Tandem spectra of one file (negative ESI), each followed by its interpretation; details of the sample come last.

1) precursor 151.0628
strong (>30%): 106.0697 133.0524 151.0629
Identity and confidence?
Tentative composition C6H7N4O-. A better scan would help confirm this. Some main peaks are unassigned, so the spectrum may be mixed. It comes off at 694 s. Energy setting: 77.

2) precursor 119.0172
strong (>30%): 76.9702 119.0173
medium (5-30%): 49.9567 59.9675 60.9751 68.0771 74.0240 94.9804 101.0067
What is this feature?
Tentative composition C4H7O2S-. Class: Sulfonyls. It comes off at 694 s. Energy setting: 77.
Peak assignments: 119.0173 precursor; 101.0067 C4H5OS- (loss of H2O); 76.9702 CHO2S- (loss of C3H6); 60.9751 CHOS- (loss of C3H6O)

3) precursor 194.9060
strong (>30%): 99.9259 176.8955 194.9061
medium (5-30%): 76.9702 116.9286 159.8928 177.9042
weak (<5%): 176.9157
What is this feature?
Reads as inorganic or metal-containing ion. It comes off at 695 s. Energy setting: 77.

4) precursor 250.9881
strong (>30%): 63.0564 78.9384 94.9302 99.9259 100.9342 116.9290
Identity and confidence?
Reads as inorganic or metal-containing ion. It comes off at 695 s. Energy setting: 77.

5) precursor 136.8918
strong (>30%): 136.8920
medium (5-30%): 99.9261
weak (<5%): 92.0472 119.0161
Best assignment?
Reads as inorganic or metal-containing ion. A better scan would help confirm this. It comes off at 695 s. Energy setting: 77.

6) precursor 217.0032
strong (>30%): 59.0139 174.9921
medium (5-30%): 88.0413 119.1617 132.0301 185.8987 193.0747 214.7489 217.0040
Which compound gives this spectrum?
Losses from the precursor: C2H2O to 174.9921. It comes off at 696 s. Energy setting: 77.

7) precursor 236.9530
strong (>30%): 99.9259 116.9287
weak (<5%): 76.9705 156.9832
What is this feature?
Reads as inorganic or metal-containing ion. A better scan would help confirm this. It comes off at 696 s. Energy setting: 77.

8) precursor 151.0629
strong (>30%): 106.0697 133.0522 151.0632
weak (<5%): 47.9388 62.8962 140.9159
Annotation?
Tentative composition C6H7N4O-. It comes off at 697 s. Energy setting: 77.

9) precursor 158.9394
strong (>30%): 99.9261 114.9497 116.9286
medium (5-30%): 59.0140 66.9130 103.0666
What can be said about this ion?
Reads as inorganic or metal-containing ion. It comes off at 697 s. Energy setting: 77.

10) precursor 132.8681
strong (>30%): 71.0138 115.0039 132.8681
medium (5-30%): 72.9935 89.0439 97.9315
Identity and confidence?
No confident match or formula. The spectrum may be mixed. It comes off at 697 s. Energy setting: 77.

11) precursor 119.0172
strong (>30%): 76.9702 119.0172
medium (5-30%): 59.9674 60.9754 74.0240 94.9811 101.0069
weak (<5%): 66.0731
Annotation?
Tentative composition C4H7O2S-. It comes off at 698 s. Energy setting: 77.
Peak assignments: 119.0172 precursor; 101.0069 C4H5OS- (loss of H2O); 76.9702 CHO2S- (loss of C3H6); 60.9754 CHOS- (loss of C3H6O)

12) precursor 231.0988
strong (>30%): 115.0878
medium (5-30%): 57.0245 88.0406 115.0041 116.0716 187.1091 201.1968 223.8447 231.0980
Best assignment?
Tentatively H-val-asp-oh, CC(C)C(N)C(=O)NC(CC(=O)O)C(=O)O or a related isomer (C9H16N2O5, [M-H]-). It comes off at 698 s. Energy setting: 77.
Ranked candidates for C9H16N2O5 [M-H]-: H-val-asp-oh, CC(C)C(N)C(=O)NC(CC(=O)O)C(=O)O: 63%; other: 37%
Peak assignments: 231.0980 precursor; 187.1091 C8H15N2O3- (loss of CO2); 116.0716 C5H10NO2-; 115.0878 C5H11N2O-; 115.0041 C4H3O4-; 88.0406 C3H6NO2-

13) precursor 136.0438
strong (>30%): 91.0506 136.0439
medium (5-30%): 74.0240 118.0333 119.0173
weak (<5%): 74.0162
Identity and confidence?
Tentative composition C4H10NO2S-. Some main peaks are unassigned, so the spectrum may be mixed. It comes off at 698 s. Energy setting: 77.

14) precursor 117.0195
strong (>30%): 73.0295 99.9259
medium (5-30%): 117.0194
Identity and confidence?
Ion formula C4H5O4-; adduct and structure open. The spectrum may be mixed. It comes off at 699 s. Energy setting: 77.

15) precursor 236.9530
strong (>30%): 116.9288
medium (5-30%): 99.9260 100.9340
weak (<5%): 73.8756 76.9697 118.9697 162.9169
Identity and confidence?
Reads as inorganic or metal-containing ion. A better scan would help confirm this. It comes off at 699 s. Energy setting: 77.

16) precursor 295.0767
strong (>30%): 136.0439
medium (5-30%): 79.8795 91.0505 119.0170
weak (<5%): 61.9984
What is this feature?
Ranked ion formulas (unconfirmed): C13H15N2O4S- (score 0.09, explains 58%). It comes off at 699 s. Energy setting: 77.

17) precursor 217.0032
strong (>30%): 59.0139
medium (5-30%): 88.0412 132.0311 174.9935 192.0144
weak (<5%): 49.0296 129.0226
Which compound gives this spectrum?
Losses from the precursor: C2H2O to 174.9935. Ranked ion formulas (unconfirmed): C4H11O6P2- (score 0.36, explains 62%). It comes off at 699 s. Energy setting: 77.

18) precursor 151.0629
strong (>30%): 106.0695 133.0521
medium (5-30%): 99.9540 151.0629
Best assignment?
Tentative composition C6H7N4O-. Some main peaks are unassigned, so the spectrum may be mixed. It comes off at 700 s. Energy setting: 77.

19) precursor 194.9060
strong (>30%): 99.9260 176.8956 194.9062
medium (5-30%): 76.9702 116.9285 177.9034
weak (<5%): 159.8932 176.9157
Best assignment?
Reads as inorganic or metal-containing ion. It comes off at 701 s. Energy setting: 77.

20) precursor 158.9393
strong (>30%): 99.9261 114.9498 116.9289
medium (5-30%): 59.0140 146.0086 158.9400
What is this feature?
Reads as inorganic or metal-containing ion. It comes off at 701 s. Energy setting: 77.

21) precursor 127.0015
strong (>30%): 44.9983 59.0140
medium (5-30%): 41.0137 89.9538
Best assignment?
Reads as salt cluster ion (C3H4O4Na-). It comes off at 701 s. Energy setting: 77.

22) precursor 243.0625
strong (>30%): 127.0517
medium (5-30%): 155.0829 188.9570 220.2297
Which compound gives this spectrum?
C9H11N2O6-; most likely C9H12N2O6 as [M-H]-. No structure assigned. Class: Carboxylic acids and derivatives. It comes off at 701 s. Energy setting: 77.
Ranked candidates for C9H12N2O6 [M-H]-: PyroGlu-Asp, O=C(O)CC(NC(=O)C1CCC(=O)N1)C(=O)O: 41%; CC1NC(=O)C(CC(C(=O)O)C(=O)O)NC1=O: 7%; other: 52%
Peak assignments: 155.0829 C7H11N2O2- (loss of C2O4); 127.0517 C5H7N2O2-

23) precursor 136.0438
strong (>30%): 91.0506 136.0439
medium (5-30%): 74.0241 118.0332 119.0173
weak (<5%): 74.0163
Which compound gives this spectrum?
Tentative composition C4H10NO2S-. It comes off at 702 s. Energy setting: 77.

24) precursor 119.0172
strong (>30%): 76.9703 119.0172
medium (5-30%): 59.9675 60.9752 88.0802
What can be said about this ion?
Tentative composition C4H7O2S-. Class: Sulfonyls. It comes off at 702 s. Energy setting: 77.
Peak assignments: 119.0172 precursor; 76.9703 CHO2S- (loss of C3H6); 60.9752 CHOS- (loss of C3H6O)

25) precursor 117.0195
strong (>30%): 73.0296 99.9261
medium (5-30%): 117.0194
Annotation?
Ion formula C4H5O4-; adduct and structure open. The spectrum may be mixed. It comes off at 702 s. Energy setting: 77.

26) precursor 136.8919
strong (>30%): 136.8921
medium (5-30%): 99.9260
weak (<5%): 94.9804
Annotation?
Reads as inorganic or metal-containing ion. A better scan would help confirm this. It comes off at 703 s. Energy setting: 77.

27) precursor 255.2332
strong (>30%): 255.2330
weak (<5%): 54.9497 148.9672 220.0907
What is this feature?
Ion formula C16H31O2-; adduct and structure open. It comes off at 703 s. Energy setting: 77.

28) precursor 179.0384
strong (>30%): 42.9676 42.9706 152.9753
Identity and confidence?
Tentative composition C6H11O4S-. This ion alone may not settle the call. Some main peaks are unassigned, so the spectrum may be mixed. It comes off at 704 s. Energy setting: 77.

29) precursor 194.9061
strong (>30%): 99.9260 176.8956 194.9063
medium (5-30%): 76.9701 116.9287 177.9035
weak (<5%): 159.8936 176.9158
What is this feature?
Reads as inorganic or metal-containing ion. It comes off at 704 s. Energy setting: 77.

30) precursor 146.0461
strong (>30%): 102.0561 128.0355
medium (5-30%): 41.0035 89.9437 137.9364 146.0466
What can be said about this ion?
[M-H]- of C5H9NO4; best candidate, uncertain: glutamic acid, NC(CCC(=O)O)C(=O)O. Class: Carboxylic acids and derivatives. It comes off at 704 s. Energy setting: 77.
Ranked candidates for C5H9NO4 [M-H]-: glutamic acid, NC(CCC(=O)O)C(=O)O: 60%; threo-beta-Methylaspartic acid, CC(C(=O)O)C(N)C(=O)O: 5%; 3-Aminopentanedioic acid, NC(CC(=O)O)CC(=O)O: 4%; other: 31%
Peak assignments: 146.0466 precursor; 128.0355 C5H6NO3- (loss of H2O); 102.0561 C4H8NO2- (loss of CO2); 41.0035 C2HO-

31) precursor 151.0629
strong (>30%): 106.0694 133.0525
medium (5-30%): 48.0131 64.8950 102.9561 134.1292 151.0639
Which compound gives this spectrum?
Tentative composition C6H7N4O-. A better scan would help confirm this. Some main peaks are unassigned, so the spectrum may be mixed. It comes off at 704 s. Energy setting: 77.

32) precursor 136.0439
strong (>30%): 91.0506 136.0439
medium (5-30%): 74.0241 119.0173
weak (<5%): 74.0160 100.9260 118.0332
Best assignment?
Tentative composition C4H10NO2S-. It comes off at 705 s. Energy setting: 77.

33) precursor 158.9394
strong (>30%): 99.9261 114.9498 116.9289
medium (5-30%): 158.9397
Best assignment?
Reads as metal adduct ion. It comes off at 705 s. Energy setting: 77.

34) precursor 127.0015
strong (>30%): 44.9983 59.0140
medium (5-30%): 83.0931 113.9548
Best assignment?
Reads as salt cluster ion (C3H4O4Na-). A better scan would help confirm this. It comes off at 705 s. Energy setting: 77.

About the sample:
Source: Escherichia coli
MS platform: Thermo Orbitrap Exploris 240
Run details: dose: 4x MIC; material: bacterial cell pellet; time: 4 h; strain: clinical isolate
Study: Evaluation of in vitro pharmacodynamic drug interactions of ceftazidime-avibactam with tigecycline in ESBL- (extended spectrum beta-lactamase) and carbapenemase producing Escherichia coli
